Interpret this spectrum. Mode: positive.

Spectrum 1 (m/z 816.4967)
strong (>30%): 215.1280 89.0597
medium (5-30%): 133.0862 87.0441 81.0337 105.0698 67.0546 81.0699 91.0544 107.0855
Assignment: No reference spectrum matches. Formula: undetermined. Fragments with one fitting formula: 107.0855 C8H11+, 105.0698 C8H9+, 91.0544 C7H7+, 89.0597 C4H9O2+, 87.0441 C4H7O2+, 81.0699 C6H9+, 81.0337 C5H5O+, 67.0546 C5H7+. Often a marker: 89.0597 (polyethylene glycol unit); isomers are possible. RT = 308 s

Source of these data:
Source: Homo sapiens
Instrument: Q Exactive
Study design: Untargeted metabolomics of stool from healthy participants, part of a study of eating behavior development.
Method: C18 RP-UHPLC, Q Exactive, positive mode
Extract: ethanol-water (9:1)
Material: stool
Clinical group: healthy
Study: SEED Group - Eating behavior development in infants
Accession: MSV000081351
